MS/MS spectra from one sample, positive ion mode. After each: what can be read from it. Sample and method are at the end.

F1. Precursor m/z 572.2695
167.070 : 100.0% C9H11O3+
193.086 : 23.7% C11H13O3+
163.075 : 19.5% C10H11O2+
405.191 : 10.6% C22H29O7+ loss of C5H13NO5
181.086 : 9.2% C10H13O3+
355.154 : 9.0%
161.060 : 7.0% C10H9O2+
387.180 : 5.7%
131.049 : 4.9% C9H7O+
151.075 : 4.1% C9H11O2+
179.070 : 4.0%
168.074 : 3.9%
233.117 : 3.8%
107.049 : 3.2%
177.091 : 3.1%
187.075 : 3.0%
237.112 : 2.8%
219.102 : 2.7%
323.127 : 2.6%
201.091 : 2.6%
133.064 : 2.3%
147.044 : 2.2%
137.060 : 2.0%
145.064 : 2.0%
ID: [M+NH4]+ of C27H38O12; a weak lead is Ssioriside, COc1cc(CC(CO)C(COC2OCC(O)C(O)C2O)Cc2cc(OC)c(O)c(OC)c2)cc(OC)c1O or something close to it. Likely class: Lignan glycosides. Observed at 3.1 min.
Possible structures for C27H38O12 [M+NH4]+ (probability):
Ssioriside, COc1cc(CC(CO)C(COC2OCC(O)C(O)C2O)Cc2cc(OC)c(O)c(OC)c2)cc(OC)c1O (0.69)
not listed (0.31)

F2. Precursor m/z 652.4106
89.060 : 100.0% C4H9O2+
133.086 : 61.8% C6H13O3+
87.044 : 16.9% C4H7O2+
177.112 : 11.6% C8H17O4+
523.014 : 2.9%
73.065 : 2.8%
237.023 : 2.7%
ID: [M+NH4]+ of C28H58O15, probably HO-PEG14-OH, OCCOCCOCCOCCOCCOCCOCCOCCOCCOCCOCCOCCOCCOCCO. Likely class: Organooxygen compounds. Observed at 3.1 min.
Possible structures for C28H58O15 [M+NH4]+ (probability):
HO-PEG14-OH, OCCOCCOCCOCCOCCOCCOCCOCCOCCOCCOCCOCCOCCOCCO (0.86)
not listed (0.14)

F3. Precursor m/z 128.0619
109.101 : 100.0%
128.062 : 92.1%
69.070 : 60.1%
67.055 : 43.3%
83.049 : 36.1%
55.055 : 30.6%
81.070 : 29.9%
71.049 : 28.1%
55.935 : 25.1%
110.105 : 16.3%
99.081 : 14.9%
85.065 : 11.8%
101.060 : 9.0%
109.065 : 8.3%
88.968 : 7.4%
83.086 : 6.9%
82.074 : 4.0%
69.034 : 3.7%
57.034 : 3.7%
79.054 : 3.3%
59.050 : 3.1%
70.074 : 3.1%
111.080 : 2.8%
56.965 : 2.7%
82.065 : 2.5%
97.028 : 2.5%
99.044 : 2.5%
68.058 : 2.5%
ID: Fragments with one fitting formula: 67.055 C5H7+. Observed at 3.1 min.

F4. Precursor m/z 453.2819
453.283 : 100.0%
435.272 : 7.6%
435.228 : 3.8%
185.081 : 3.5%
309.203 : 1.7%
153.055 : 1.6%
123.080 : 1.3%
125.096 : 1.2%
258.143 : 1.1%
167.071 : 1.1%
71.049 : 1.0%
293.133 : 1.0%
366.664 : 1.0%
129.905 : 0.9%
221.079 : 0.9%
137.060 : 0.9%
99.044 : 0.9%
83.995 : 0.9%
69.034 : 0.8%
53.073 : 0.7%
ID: Mass differences fit H2O to 435.272. Fragments with one fitting formula: 167.071 C9H11O3+, 137.060 C8H9O2+, 125.096 C8H13O+, 99.044 C5H7O2+, 71.049 C4H7O+, 69.034 C4H5O+. Observed at 3.1 min.

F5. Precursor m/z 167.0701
167.070 : 100.0% C9H11O3+ (precursor)
107.085 : 17.8%
109.065 : 11.1% C7H9O+ loss of C2H2O2
121.101 : 9.9%
123.044 : 9.0% C7H7O2+ loss of C2H4O
149.096 : 8.8%
93.070 : 7.8% C7H9+ loss of C2H2O3
81.070 : 7.7% C6H9+ loss of C3H2O3
79.054 : 7.4% C6H7+ loss of C3H4O3
107.049 : 7.3% C7H7O+ loss of C2H4O2
121.065 : 5.4% C8H9O+ loss of CH2O2
149.132 : 5.3%
125.096 : 5.0%
124.052 : 4.9% C7H8O2+•
152.047 : 3.9% C8H8O3+•
125.060 : 3.9% C7H9O2+ loss of C2H2O
95.086 : 3.7% C7H11+ loss of C2O3
95.049 : 3.2% C6H7O+ loss of C3H4O2
97.065 : 3.1% C6H9O+ loss of C3H2O2
149.060 : 3.1% C9H9O2+ loss of H2O
67.054 : 3.1% C5H7+ loss of C4H4O3
83.049 : 2.7% C5H7O+ loss of C4H4O2
131.085 : 2.6%
111.080 : 2.6% C7H11O+ loss of C2O2
84.960 : 2.5%
123.080 : 2.4%
78.046 : 2.4% C6H6+•
109.101 : 2.4%
ID: Ion C9H11O3+, likely [M+H]+ of C9H10O3; structure open. Observed at 3.0 min.

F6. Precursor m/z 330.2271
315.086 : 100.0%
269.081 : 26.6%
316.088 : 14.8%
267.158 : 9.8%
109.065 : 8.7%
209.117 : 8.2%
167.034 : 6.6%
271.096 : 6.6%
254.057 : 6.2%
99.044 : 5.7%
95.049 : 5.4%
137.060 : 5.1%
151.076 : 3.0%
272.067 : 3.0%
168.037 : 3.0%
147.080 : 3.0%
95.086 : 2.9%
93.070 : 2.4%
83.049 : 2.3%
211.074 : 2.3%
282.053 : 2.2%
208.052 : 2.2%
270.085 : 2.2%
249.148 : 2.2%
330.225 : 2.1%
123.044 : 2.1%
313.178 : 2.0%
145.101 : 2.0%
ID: Best ion formula, uncertain: C17H32NO5+. This scan alone may not settle the call. Some main peaks are unassigned, so the spectrum may be mixed. Observed at 3.2 min.

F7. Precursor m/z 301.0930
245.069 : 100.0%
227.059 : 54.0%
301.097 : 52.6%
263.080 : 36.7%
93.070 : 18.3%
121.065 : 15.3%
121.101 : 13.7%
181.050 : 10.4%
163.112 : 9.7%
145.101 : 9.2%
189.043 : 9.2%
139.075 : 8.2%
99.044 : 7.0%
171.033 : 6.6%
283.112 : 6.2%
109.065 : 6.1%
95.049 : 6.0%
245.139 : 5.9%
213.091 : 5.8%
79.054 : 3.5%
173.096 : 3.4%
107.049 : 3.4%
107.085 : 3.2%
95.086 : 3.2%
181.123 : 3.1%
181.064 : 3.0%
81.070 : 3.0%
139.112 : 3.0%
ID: Fragments with one fitting formula: 163.112 C11H15O+, 121.065 C8H9O+, 109.065 C7H9O+, 99.044 C5H7O2+, 95.049 C6H7O+, 93.070 C7H9+. Observed at 3.1 min.

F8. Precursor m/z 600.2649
249.112 : 100.0% C14H17O4+
167.070 : 38.4% C9H11O3+
205.047 : 18.3%
187.075 : 5.4% C12H11O2+
250.116 : 5.1%
181.049 : 4.5% C9H9O4+
159.081 : 3.0%
490.154 : 2.8%
166.018 : 2.7%
99.085 : 2.6%
193.874 : 2.6%
95.915 : 2.6%
ID: Likely Lyoniresinol 9'-glucoside, COc1cc(C2c3c(cc(OC)c(O)c3OC)CC(CO)C2COC2OC(CO)C(O)C(O)C2O)cc(OC)c1O or a close isomer (C28H38O13, [M+NH4]+). Likely class: Lignan glycosides. Observed at 3.0 min.
Possible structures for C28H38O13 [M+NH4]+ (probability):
Lyoniresinol 9'-glucoside, COc1cc(C2c3c(cc(OC)c(O)c3OC)CC(CO)C2COC2OC(CO)C(O)C(O)C2O)cc(OC)c1O (0.36)
5,5'-Dimethoxylariciresinol 4-O-glucoside, COc1cc(CC2COC(c3cc(OC)c(OC4OC(CO)C(O)C(O)C4O)c(OC)c3)C2CO)cc(OC)c1O (0.04)
not listed (0.60)

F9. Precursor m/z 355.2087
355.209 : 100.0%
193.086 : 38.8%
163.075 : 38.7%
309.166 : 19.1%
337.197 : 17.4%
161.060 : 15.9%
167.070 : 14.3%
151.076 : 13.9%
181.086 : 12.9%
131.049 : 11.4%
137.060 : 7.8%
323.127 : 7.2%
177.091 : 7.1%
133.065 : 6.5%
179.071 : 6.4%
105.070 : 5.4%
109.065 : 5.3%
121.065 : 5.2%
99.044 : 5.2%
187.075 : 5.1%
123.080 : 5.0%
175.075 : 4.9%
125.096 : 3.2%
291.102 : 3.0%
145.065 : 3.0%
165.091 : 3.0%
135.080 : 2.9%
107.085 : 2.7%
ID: Likely calcium adduct ion: CaC17H35N2OS+. Observed at 3.2 min.

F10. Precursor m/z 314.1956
151.039 : 100.0% C8H7O3+ loss of C8H21NO2
152.043 : 75.0%
269.079 : 67.5%
208.051 : 62.1%
99.044 : 36.6% C5H7O2+
265.086 : 23.3%
283.096 : 19.4%
151.075 : 18.9% C9H11O2+ loss of C7H17NO3
125.060 : 17.2% C7H9O2+ loss of C9H19NO3
71.050 : 16.7% C4H7O+
95.049 : 15.9% C6H7O+
85.029 : 15.7% C4H5O2+
314.194 : 15.7% C16H28NO5+ (precursor)
163.039 : 15.2% C9H7O3+ loss of C7H21NO2
251.128 : 14.7% C14H19O4+ loss of C2H9NO
137.060 : 14.7% C8H9O2+ loss of C8H19NO3
139.075 : 14.6% C8H11O2+ loss of C8H17NO3
125.096 : 14.2% C8H13O+ loss of C8H15NO4
119.085 : 13.8% C9H11+ loss of C7H17NO5
67.055 : 13.7% C5H7+
123.044 : 13.7% C7H7O2+ loss of C9H21NO3
145.101 : 12.8% C11H13+ loss of C5H15NO5
109.065 : 12.8% C7H9O+
81.033 : 12.4% C5H5O+
69.034 : 12.3% C4H5O+
171.116 : 12.3% C13H15+ loss of C3H13NO5
211.075 : 12.2%
107.049 : 12.2% C7H7O+
ID: Best ion formula, uncertain: C16H28NO5+. Observed at 3.2 min.

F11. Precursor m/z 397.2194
397.220 : 100.0% C19H34NaO7+ (precursor)
251.126 : 21.4% C12H20NaO4+ loss of C7H14O3
379.211 : 11.9%
309.168 : 9.7% C15H26NaO5+ loss of C4H8O2
125.096 : 6.5% C8H13O+
137.059 : 6.3% C8H9O2+
99.044 : 5.8% C5H7O2+
123.081 : 3.2%
293.137 : 2.7% C14H22NaO5+ loss of C5H12O2
335.221 : 2.7%
323.147 : 2.6% C15H24NaO6+ loss of C4H10O
123.043 : 2.3%
379.169 : 2.1%
71.049 : 2.1% C4H7O+
109.065 : 2.1% C7H9O+
195.099 : 2.0% C9H16NaO3+
95.049 : 2.0% C6H7O+
225.111 : 1.9%
135.080 : 1.8%
167.069 : 1.8% C9H11O3+
134.167 : 1.7%
334.891 : 1.7%
112.087 : 1.7%
97.066 : 1.6% C6H9O+
147.081 : 1.6%
81.070 : 1.6% C6H9+
93.070 : 1.6% C7H9+
125.059 : 1.5% C7H9O2+
ID: Best ion formula, uncertain: C19H34NaO7+. Observed at 3.1 min.

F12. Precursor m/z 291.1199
291.120 : 100.0% C14H20NaO5+ (precursor)
205.122 : 12.2% C13H17O2+ loss of CH3NaO3
163.112 : 11.9% C11H15O+ loss of C3H5NaO4
149.096 : 6.2% C10H13O+ loss of C4H7NaO4
99.044 : 6.0% C5H7O2+ loss of C9H13NaO3
109.065 : 4.9% C7H9O+ loss of C7H11NaO4
273.184 : 3.8%
187.112 : 3.8% C13H15O+ loss of CH5NaO4
145.101 : 3.8% C11H13+ loss of C3H7NaO5
123.080 : 3.8%
273.149 : 3.6%
135.080 : 3.6%
161.096 : 3.5% C11H13O+ loss of C3H7NaO4
107.085 : 3.5% C8H11+ loss of C6H9NaO5
93.070 : 3.4% C7H9+ loss of C7H11NaO5
71.049 : 3.3% C4H7O+
131.085 : 3.0% C10H11+ loss of C4H9NaO5
166.086 : 3.0%
119.085 : 2.9% C9H11+ loss of C5H9NaO5
95.049 : 2.8% C6H7O+ loss of C8H13NaO4
189.127 : 2.8% C13H17O+ loss of CH3NaO4
147.081 : 2.8% C10H11O+ loss of C4H9NaO4
95.086 : 2.8% C7H11+ loss of C7H9NaO5
139.039 : 2.7% C7H7O3+ loss of C7H13NaO2
125.096 : 2.7% C8H13O+ loss of C6H7NaO4
125.060 : 2.6% C7H9O2+ loss of C7H11NaO3
165.091 : 2.6% C10H13O2+ loss of C4H7NaO3
105.070 : 2.6% C8H9+ loss of C6H11NaO5
ID: Ion C14H20NaO5+, likely [M+Na]+ of C14H20O5; structure open. Observed at 3.2 min.

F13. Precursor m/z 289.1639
133.101 : 100.0% C10H13+ loss of C4H12O6
164.071 : 95.2%
151.112 : 50.0% C10H15O+ loss of C4H10O5
161.096 : 37.9% C11H13O+ loss of C3H12O5
136.075 : 32.1%
109.101 : 30.7% C8H13+ loss of C6H12O6
91.054 : 27.5% C7H7+ loss of C7H18O6
179.106 : 26.6% C11H15O2+ loss of C3H10O4
138.091 : 24.5%
215.127 : 24.1% C11H19O4+ loss of C3H6O2
289.164 : 23.1% C14H25O6+ (precursor)
67.054 : 15.2% C5H7+
93.070 : 14.5% C7H9+ loss of C7H16O6
119.086 : 13.9% C9H11+ loss of C5H14O6
107.085 : 13.4% C8H11+ loss of C6H14O6
105.070 : 13.0% C8H9+ loss of C6H16O6
143.086 : 11.0% C11H11+ loss of C3H14O6
57.034 : 10.5% C3H5O+
99.044 : 9.9% C5H7O2+ loss of C9H18O4
95.049 : 8.9% C6H7O+ loss of C8H18O5
81.070 : 8.7% C6H9+
173.117 : 8.6% C9H17O3+ loss of C5H8O3
109.065 : 8.2% C7H9O+ loss of C7H16O5
135.080 : 7.6%
139.039 : 7.3% C7H7O3+ loss of C7H18O3
134.104 : 7.1%
123.080 : 6.8%
121.065 : 6.6% C8H9O+ loss of C6H16O5
ID: Ion C14H25O6+, likely [M+H]+ of C14H24O6; structure open. Observed at 3.1 min.

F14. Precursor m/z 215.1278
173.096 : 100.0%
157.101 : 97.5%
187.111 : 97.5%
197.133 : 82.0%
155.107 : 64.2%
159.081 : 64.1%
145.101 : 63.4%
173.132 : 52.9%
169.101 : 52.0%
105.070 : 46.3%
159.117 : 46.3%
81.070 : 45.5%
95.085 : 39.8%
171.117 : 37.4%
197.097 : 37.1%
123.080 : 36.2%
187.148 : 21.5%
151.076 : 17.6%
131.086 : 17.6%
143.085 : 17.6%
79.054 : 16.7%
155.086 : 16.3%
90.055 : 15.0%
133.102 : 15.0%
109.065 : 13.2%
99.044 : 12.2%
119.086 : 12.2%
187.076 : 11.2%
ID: The ion is C11H19O4+. Another ion of the same compound would help confirm this. Observed at 3.1 min.

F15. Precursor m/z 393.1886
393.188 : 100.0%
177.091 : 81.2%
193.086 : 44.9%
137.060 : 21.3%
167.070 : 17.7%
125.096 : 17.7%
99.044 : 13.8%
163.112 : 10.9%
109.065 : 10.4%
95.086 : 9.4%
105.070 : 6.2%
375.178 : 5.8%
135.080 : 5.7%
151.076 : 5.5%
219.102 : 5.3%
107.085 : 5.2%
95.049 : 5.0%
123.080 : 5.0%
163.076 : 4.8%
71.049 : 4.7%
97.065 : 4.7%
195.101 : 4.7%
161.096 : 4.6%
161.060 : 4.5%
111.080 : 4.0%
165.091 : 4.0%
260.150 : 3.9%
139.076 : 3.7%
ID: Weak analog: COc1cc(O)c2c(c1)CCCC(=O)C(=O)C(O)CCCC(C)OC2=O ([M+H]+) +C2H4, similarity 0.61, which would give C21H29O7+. Tentative formulas, best first: C19H30NaO7+, score 0.27. Fragments with one fitting formula: 163.112 C11H15O+, 137.060 C8H9O2+, 125.096 C8H13O+, 109.065 C7H9O+, 107.085 C8H11+, 105.070 C8H9+, 99.044 C5H7O2+, 97.065 C6H9O+, 95.086 C7H11+, 95.049 C6H7O+, 71.049 C4H7O+. Observed at 3.1 min.

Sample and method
Organism: Homo sapiens
Instrument: Q Exactive
Time: visit 1
Treatment: sleep restriction/sleep loss
Extract: ethanol-water (9:1)
Material: stool
Method: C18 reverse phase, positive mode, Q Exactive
Dataset: ONR Primary - Stool
Accession: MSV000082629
